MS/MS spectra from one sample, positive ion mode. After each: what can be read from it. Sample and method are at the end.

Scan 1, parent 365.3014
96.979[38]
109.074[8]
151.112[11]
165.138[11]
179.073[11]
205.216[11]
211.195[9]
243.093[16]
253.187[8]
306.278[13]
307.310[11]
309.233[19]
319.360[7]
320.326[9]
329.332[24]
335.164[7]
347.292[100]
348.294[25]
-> Fragments with one fitting formula: 165.138 C10H17N2+, 151.112 C10H15O+. Observed at 25.1 min.

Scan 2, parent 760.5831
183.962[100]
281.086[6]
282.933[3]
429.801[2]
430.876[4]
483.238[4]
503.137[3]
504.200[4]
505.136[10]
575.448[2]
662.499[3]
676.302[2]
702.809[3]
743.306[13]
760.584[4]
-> Best ion formula, uncertain: C42H83NO8P+. A better scan would help confirm this. Observed at 25.2 min.

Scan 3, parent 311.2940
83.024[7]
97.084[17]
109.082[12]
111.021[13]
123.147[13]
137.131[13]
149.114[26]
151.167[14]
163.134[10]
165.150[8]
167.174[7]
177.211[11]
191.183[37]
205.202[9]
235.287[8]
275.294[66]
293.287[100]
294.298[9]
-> Best ion formula, uncertain: C20H39O2+. Observed at 25.5 min.

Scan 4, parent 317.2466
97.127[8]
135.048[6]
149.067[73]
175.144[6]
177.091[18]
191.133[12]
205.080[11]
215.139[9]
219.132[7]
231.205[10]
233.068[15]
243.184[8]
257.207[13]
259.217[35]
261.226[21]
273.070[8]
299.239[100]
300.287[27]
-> Best ion formula, uncertain: C21H33O2+. Observed at 25.7 min.

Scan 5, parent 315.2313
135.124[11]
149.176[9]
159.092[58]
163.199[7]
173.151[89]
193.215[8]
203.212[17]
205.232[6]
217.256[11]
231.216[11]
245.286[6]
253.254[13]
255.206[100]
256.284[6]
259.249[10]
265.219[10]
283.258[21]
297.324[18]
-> Composition C21H31O2+; not identified further. A better scan would help confirm this. Much of the strong signal is not assigned to this ion. Observed at 25.8 min.

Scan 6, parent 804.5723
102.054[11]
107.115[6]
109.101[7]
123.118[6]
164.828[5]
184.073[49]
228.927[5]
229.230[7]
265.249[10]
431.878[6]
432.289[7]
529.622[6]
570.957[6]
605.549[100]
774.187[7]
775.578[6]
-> Ion C43H83NO10P+, likely [M+H]+ of C43H82NO10P; structure open. Class: Glycerophospholipids. A better scan would help confirm this. Observed at 25.8 min.
Structure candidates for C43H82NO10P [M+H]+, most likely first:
- CCCCCCCCC=CCCCCCCCC(=O)OC(COC(=O)CCCCCCCCCCCCCCCCC)COP(=O)(O)OCCNCC(=O)O: 28%
- PT(18:0/18:1(9Z)), CCCCCCCCC=CCCCCCCCC(=O)OC(COC(=O)CCCCCCCCCCCCCCCCC)COP(=O)(O)OC(C)C(N)C(=O)O: 10%
- CCCCCCCCC=CCCCCCCCC(=O)OC(COC(=O)CCCCCCCCCCCCCCCCC)COP(=O)(O)OCC(NC)C(=O)O: 3%
- other: 59%
Annotated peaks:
- 102.054: C4H8NO2+
- 109.101: C8H13+
- 184.073: C5H15NO4P+
- 432.289: C29H38NO2+
- 605.549: C39H73O4+

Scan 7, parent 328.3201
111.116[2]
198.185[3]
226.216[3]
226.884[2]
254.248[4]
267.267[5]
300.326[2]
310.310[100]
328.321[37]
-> Tentatively NAE 18:0, CCCCCCCCCCCCCCCCCC(=O)NCCO or a related isomer (C20H41NO2, [M+H]+). Observed at 26.1 min.
Structure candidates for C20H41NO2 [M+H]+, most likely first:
- NAE 18:0, CCCCCCCCCCCCCCCCCC(=O)NCCO: 17%
- N-(hydroxymethyl)-N-methyloctadecanamide, CCCCCCCCCCCCCCCCCC(=O)N(C)CO: 7%
- other: 76%
Annotated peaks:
- 254.248: C16H32NO+ loss of C4H10O
- 267.267: C18H35O+ loss of C2H7NO
- 310.310: C20H40NO+ loss of H2O
- 328.321: C20H42NO2+ precursor

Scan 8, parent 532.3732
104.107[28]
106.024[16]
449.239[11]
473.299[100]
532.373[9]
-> A weak lead: LPC O-18:0, C26H56NO6P, [M+Na]+. Another ion of the same compound would help confirm this. Observed at 26.3 min.
Annotated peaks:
- 104.107: C5H14NO+
- 473.299: C23H47NaO6P+ loss of C3H9N
- 532.373: C26H56NNaO6P+ precursor

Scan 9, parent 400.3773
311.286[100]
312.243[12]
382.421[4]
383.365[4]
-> Composition C24H50NO3+; not identified further. Much of the strong signal is not assigned to this ion. Observed at 26.7 min.

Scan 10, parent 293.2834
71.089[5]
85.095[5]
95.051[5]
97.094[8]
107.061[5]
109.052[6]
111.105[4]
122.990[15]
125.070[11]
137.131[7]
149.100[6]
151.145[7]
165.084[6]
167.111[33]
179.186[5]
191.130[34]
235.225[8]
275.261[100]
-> Composition C20H37O+; not identified further. A better scan would help confirm this. Much of the strong signal is not assigned to this ion. Observed at 27.5 min.

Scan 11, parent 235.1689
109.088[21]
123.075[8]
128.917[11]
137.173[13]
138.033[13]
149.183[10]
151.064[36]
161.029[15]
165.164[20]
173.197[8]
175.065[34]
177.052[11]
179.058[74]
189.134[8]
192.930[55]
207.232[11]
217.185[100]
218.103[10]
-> Best ion formula, uncertain: C15H23O2+. Much of the strong signal is not assigned to this ion. Observed at 27.6 min.

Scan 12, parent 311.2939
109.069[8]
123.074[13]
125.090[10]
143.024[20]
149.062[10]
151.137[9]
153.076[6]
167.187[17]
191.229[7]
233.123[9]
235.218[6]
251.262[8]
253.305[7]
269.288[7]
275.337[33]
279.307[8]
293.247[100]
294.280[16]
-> Best ion formula, uncertain: C20H39O2+. Much of the strong signal is not assigned to this ion. Observed at 27.6 min.

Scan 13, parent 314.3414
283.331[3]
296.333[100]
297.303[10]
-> Composition C20H44NO+; not identified further. Observed at 27.7 min.

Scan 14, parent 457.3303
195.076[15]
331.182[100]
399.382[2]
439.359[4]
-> Best ion formula, uncertain: C29H45O4+. A better scan would help confirm this. Much of the strong signal is not assigned to this ion. Observed at 29.2 min.

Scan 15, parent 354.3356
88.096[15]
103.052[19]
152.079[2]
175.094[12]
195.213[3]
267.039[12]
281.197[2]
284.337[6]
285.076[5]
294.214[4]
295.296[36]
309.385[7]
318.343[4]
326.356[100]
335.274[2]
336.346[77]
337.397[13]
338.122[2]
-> Best ion formula, uncertain: C22H44NO2+. Much of the strong signal is not assigned to this ion. Observed at 29.5 min.

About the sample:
Species: Homo sapiens
Mass spectrometer: LTQ Orbitrap Velos
Material: Calu-3 2B4 cells
Time: 0 hours
Treatment: icMERS-CoV infection
Method: lipidomics, positive mode
Project: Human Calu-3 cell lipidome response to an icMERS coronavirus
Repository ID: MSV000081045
